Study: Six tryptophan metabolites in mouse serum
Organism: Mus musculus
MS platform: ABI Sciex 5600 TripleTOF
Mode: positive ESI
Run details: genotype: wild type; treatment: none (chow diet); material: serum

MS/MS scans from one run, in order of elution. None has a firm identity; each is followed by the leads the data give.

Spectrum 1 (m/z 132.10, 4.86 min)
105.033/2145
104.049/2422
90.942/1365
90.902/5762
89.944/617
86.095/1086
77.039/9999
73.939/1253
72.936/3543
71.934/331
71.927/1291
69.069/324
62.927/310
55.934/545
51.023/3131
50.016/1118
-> Unknown. The spectrum may be mixed.

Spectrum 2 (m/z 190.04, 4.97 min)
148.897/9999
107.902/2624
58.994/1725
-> Reads as inorganic or metal-containing ion. A better scan would help confirm this. Confidence 0.78.

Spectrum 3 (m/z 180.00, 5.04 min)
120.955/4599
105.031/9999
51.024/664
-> Reads as inorganic or metal-containing ion. A better scan would help confirm this. Confidence 0.78.

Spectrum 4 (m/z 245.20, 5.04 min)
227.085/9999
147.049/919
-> Reads as inorganic or metal-containing ion. A better scan would help confirm this. Confidence 0.78.

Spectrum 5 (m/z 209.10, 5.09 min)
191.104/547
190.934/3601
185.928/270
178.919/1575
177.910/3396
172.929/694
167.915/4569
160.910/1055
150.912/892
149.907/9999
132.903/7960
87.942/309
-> Reads as inorganic or metal-containing ion. Confidence 0.80.

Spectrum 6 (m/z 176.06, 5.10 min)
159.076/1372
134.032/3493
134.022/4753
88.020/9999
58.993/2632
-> Reads as inorganic or metal-containing ion. A better scan would help confirm this. Confidence 0.78.

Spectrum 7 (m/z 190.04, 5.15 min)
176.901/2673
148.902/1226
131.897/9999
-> Reads as inorganic or metal-containing ion. A better scan would help confirm this. Confidence 0.78.

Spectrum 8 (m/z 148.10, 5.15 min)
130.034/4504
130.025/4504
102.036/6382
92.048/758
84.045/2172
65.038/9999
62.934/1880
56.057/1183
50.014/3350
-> Reads as inorganic or metal-containing ion. A better scan would help confirm this. Confidence 0.78.

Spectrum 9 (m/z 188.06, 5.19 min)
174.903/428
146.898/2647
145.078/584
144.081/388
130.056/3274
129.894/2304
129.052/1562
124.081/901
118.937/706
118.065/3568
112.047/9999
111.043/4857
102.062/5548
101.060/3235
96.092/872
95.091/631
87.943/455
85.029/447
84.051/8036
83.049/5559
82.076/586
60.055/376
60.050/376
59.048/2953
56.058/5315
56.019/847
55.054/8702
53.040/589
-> Reads as inorganic or metal-containing ion. A better scan would help confirm this. Confidence 0.78.

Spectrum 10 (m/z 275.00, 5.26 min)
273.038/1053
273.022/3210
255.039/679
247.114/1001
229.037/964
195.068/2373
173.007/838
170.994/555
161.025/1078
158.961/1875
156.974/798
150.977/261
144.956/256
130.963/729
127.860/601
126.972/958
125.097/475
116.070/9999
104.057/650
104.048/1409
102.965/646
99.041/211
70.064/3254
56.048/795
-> Reads as inorganic or metal-containing ion. A better scan would help confirm this. Confidence 0.78.

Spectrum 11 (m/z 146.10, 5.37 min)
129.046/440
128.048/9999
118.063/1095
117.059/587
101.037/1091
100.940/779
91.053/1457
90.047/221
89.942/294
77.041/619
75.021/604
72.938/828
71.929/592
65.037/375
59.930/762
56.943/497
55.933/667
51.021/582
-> Reads as inorganic or metal-containing ion. A better scan would help confirm this. Confidence 0.78.

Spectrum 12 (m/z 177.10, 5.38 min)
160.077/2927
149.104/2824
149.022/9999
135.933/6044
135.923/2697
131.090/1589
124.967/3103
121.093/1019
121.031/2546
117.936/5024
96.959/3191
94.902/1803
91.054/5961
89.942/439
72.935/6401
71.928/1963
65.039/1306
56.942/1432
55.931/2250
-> Small ions: 65.039 C5H5+.

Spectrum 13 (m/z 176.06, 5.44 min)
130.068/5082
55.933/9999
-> Reads as inorganic or metal-containing ion. A better scan would help confirm this. Confidence 0.78.

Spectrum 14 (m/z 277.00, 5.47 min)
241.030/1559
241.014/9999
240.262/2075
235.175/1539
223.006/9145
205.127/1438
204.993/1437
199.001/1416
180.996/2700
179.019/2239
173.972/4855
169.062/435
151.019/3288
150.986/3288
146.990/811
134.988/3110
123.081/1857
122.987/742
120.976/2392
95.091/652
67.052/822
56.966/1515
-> Reads as inorganic or metal-containing ion. A better scan would help confirm this. Confidence 0.78.

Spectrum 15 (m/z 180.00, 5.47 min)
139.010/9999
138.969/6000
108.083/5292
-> Reads as inorganic or metal-containing ion. A better scan would help confirm this. Confidence 0.78.

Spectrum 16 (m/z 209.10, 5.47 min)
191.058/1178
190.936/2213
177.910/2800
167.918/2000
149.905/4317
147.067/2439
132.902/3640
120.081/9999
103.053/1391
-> Reads as inorganic or metal-containing ion. A better scan would help confirm this. Confidence 0.78.

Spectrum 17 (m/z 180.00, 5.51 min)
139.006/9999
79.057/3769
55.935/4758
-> Reads as inorganic or metal-containing ion. A better scan would help confirm this. Confidence 0.78.

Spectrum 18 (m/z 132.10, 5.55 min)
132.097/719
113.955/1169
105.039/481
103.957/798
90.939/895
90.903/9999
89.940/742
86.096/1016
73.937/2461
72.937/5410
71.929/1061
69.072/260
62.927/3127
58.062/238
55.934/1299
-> Small ions: 86.096 C5H12N+.

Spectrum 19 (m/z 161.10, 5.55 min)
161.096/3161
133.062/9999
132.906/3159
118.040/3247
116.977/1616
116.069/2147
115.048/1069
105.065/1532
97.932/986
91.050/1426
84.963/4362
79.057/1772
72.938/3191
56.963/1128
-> Reads as inorganic or metal-containing ion. A better scan would help confirm this. Confidence 0.78.
